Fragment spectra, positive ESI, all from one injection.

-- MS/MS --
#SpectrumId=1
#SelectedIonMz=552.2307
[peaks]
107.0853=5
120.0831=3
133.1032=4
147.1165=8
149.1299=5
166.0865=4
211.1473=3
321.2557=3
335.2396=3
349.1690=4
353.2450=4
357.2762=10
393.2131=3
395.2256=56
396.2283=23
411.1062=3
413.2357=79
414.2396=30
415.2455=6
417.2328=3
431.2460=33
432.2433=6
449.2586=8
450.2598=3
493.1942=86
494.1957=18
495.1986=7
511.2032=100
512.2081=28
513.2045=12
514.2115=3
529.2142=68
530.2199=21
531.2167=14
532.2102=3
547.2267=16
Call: By mass alone: 147.1165 C11H15+, 107.0853 C8H11+. It comes off at 5.7 min.

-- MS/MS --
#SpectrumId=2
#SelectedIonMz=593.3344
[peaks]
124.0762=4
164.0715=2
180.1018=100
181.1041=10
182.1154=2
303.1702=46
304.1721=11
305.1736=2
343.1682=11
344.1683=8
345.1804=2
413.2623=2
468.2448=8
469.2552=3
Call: Tentatively Urobilinogen, CCC1=C(C)C(Cc2[nH]c(Cc3[nH]c(CC4NC(=O)C(C)=C4CC)c(C)c3CCC(=O)O)c(CCC(=O)O)c2C)NC1=O (C33H44N4O6, [M+H]+). Likely class: Tetrapyrroles and derivatives. It comes off at 5.8 min.
Structure candidates for C33H44N4O6 [M+H]+, most likely first: Urobilinogen, CCC1=C(C)C(Cc2[nH]c(Cc3[nH]c(CC4NC(=O)C(C)=C4CC)c(C)c3CCC(=O)O)c(CCC(=O)O)c2C)NC1=O: 0.65; CCC1=C(C)C(Cc2[nH]c(Cc3[nH]c(CC4NC(=O)C(CC)=C4C)c(C)c3CCC(=O)O)c(CCC(=O)O)c2C)NC1=O: 0.06; other: 0.29
Assigned peaks: 343.1682 C24H23O2+; 303.1702 C17H23N2O3+; 180.1018 C10H14NO2+

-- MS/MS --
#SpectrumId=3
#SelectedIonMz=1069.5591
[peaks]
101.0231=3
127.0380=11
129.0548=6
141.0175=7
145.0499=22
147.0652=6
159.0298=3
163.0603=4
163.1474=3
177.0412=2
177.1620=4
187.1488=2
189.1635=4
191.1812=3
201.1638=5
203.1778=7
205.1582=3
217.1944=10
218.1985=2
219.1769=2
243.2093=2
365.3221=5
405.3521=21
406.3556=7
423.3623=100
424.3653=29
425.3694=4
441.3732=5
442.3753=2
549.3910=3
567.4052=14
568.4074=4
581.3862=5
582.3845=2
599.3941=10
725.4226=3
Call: Likely Soyasaponin bg, CC1=C(O)C(=O)CC(OC2CC(C)(C)CC3C4=CCC5C6(C)CCC(OC7OC(C(=O)O)C(O)C(O)C7OC7OC(CO)C(O)C(O)C7OC7OC(C)C(O)C(O)C7O)C(C)(CO)C6CCC5(C)C4(C)CCC23C)O1 or a close isomer (C54H84O21, [M+H]+). It comes off at 6.0 min.
Structure candidates for C54H84O21 [M+H]+, most likely first: Soyasaponin bg, CC1=C(O)C(=O)CC(OC2CC(C)(C)CC3C4=CCC5C6(C)CCC(OC7OC(C(=O)O)C(O)C(O)C7OC7OC(CO)C(O)C(O)C7OC7OC(C)C(O)C(O)C7O)C(C)(CO)C6CCC5(C)C4(C)CCC23C)O1: 0.71; other: 0.29
Assigned peaks: 599.3941 C36H55O7+; 441.3732 C30H49O2+; 423.3623 C30H47O+; 405.3521 C30H45+; 217.1944 C16H25+; 201.1638 C15H21+; 189.1635 C14H21+; 163.0603 C6H11O5+; 147.0652 C6H11O4+; 145.0499 C6H9O4+; 141.0175 C6H5O4+; 129.0548 C6H9O3+; 127.0380 C6H7O3+

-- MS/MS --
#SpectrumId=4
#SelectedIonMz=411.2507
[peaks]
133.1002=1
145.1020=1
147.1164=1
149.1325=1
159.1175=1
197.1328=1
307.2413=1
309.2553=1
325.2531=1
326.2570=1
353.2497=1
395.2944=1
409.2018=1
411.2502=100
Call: Tentatively 3,12-Diketocholanic acid, CC(CCC(=O)O)C1CCC2C3CCC4CC(=O)CCC4(C)C3CC(=O)C12C (C24H36O4, [M+Na]+). Likely class: Steroids and steroid derivatives. It comes off at 6.1 min.
Structure candidates for C24H36O4 [M+Na]+, most likely first: 3,12-Diketocholanic acid, CC(CCC(=O)O)C1CCC2C3CCC4CC(=O)CCC4(C)C3CC(=O)C12C: 0.60; CC(C=CC(=O)O)C1CCC2C3C(=O)CC4CC(O)CCC4(C)C3CCC12C: 0.07; other: 0.33
Assigned peaks: 411.2502 precursor; 326.2570 C21H35NaO+•; 325.2531 C23H33O+; 307.2413 C23H31+; 197.1328 C15H17+; 159.1175 C12H15+; 149.1325 C11H17+; 147.1164 C11H15+; 145.1020 C11H13+; 133.1002 C10H13+

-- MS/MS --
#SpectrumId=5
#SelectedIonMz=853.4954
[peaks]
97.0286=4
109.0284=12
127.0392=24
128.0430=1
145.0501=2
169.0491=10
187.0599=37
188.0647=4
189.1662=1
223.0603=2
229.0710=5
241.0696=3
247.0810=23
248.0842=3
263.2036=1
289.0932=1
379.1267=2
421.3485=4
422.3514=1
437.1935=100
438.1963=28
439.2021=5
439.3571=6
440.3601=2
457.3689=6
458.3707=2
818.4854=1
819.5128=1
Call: C45H73O15+; most likely C45H72O15 as [M+H]+. No structure assigned. It comes off at 6.2 min.

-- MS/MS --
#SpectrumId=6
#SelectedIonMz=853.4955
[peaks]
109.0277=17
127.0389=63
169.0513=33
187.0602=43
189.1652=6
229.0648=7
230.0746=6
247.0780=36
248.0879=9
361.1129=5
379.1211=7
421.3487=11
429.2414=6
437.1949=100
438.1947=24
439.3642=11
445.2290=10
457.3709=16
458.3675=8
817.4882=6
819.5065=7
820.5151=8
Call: C45H73O15+; most likely C45H72O15 as [M+H]+. No structure assigned. Likely class: Prenol lipids. A better scan would help confirm this. It comes off at 6.2 min.
Assigned peaks: 445.2290 C18H37O12+; 437.1949 C26H29O6+; 429.2414 C29H33O3+; 361.1129 C15H21O10+; 229.0648 C17H9O+; 187.0602 C8H11O5+; 127.0389 C6H7O3+; 109.0277 C6H5O2+

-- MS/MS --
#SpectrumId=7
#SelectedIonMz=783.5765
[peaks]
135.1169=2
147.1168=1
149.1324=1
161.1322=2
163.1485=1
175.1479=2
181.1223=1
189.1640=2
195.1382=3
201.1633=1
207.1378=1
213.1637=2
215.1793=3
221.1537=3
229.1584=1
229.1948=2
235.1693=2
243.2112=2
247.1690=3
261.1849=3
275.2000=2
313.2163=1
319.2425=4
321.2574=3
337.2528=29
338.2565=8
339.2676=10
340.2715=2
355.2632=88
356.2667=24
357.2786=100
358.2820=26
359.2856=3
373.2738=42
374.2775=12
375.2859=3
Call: Tentatively CC(CCC(=O)O)C1CCC2C3C(O)CC4CC(OC(=O)CCC(C)C5CCC6C7C(O)CC8CC(O)CCC8(C)C7CC(O)C56C)CCC4(C)C3CCC12C or a related isomer (C48H78O8, [M+H]+). It comes off at 6.4 min.
Structure candidates for C48H78O8 [M+H]+, most likely first: CC(CCC(=O)O)C1CCC2C3C(O)CC4CC(OC(=O)CCC(C)C5CCC6C7C(O)CC8CC(O)CCC8(C)C7CC(O)C56C)CCC4(C)C3CCC12C: 0.38; CC(CCC(=O)OC1CCC2(C)C(C1)CC(O)C1C2CC(O)C2(C)C(C(C)CCC(=O)O)CCC12)C1CCC2C3CCC4CC(O)CCC4(C)C3CC(O)C12C: 0.10; CC(CCC(=O)OC1CCC2(C)C(C1)CC(O)C1C2CC(O)C2(C)C(C(C)CCC(=O)O)CCC12)C1CCC2C3C(O)CC4CC(O)CCC4(C)C3CCC12C: 0.07; other: 0.45
Assigned peaks: 373.2738 C24H37O3+; 357.2786 C24H37O2+; 355.2632 C24H35O2+; 339.2676 C24H35O+; 337.2528 C24H33O+; 319.2425 C24H31+

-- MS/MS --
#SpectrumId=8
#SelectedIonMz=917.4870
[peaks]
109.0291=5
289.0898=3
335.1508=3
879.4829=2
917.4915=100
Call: Ion formula probably C47H74NaO16+. A better scan would help confirm this. It comes off at 6.5 min.
Assigned peaks: 917.4915 precursor; 289.0898 C10H18NaO8+; 109.0291 C6H5O2+

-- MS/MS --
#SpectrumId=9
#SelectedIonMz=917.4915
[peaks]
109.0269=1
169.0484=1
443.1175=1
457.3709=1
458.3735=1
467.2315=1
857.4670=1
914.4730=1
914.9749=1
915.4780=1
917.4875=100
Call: Ion formula probably C47H74NaO16+. A better scan would help confirm this. It comes off at 6.5 min.

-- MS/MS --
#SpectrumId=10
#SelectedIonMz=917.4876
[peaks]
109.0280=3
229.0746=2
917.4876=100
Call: Ion formula probably C47H74NaO16+. A better scan would help confirm this. It comes off at 6.6 min.
Assigned peaks: 917.4876 precursor; 109.0280 C6H5O2+

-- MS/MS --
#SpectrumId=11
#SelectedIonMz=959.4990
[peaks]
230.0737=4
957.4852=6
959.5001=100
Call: Composition C49H76NaO17+; not identified further. Another ion of the same compound would help confirm this. It comes off at 6.8 min.

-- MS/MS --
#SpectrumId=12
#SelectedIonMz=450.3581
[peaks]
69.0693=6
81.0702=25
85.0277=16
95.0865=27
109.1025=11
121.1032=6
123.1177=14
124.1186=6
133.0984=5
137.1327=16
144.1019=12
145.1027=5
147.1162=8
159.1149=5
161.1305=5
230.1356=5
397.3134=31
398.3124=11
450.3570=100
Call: Composition C27H48NO4+; not identified further. A better scan would help confirm this. It comes off at 6.9 min.
Assigned peaks: 450.3570 precursor; 147.1162 C11H15+; 144.1019 C7H14NO2+; 137.1327 C10H17+; 123.1177 C9H15+; 95.0865 C7H11+; 85.0277 C4H5O2+; 81.0702 C6H9+; 69.0693 C5H9+

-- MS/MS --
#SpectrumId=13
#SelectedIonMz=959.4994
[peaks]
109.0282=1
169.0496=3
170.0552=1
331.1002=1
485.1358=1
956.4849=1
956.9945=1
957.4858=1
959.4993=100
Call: Ion formula probably C49H76NaO17+. Another ion of the same compound would help confirm this. It comes off at 6.9 min.
Assigned peaks: 959.4993 precursor; 331.1002 C12H20NaO9+; 169.0496 C8H9O4+; 109.0282 C6H5O2+

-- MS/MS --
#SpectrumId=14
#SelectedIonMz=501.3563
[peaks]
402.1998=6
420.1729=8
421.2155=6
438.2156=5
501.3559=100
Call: Ion formula probably C29H50NaO5+. A better scan would help confirm this. It comes off at 7.1 min.

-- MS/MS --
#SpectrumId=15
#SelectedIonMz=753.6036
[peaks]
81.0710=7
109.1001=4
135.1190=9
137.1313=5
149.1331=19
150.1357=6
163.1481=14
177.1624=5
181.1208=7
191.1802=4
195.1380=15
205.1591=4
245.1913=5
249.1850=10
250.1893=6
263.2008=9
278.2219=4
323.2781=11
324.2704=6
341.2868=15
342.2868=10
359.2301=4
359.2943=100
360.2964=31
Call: Ion formula probably C48H81O6+. Another ion of the same compound would help confirm this. It comes off at 7.3 min.
Assigned peaks: 359.2943 C24H39O2+; 263.2008 C17H27O2+; 249.1850 C16H25O2+; 205.1591 C14H21O+; 195.1380 C12H19O2+; 191.1802 C14H23+; 163.1481 C12H19+; 149.1331 C11H17+

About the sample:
Species: Acinonyx jubatus
Acquired on: maXis
Sample metadata: treatment: diet change to new meat diet; method: C18 positive ESI maXis; health: healthy; time: Day 10; material: feces
Project: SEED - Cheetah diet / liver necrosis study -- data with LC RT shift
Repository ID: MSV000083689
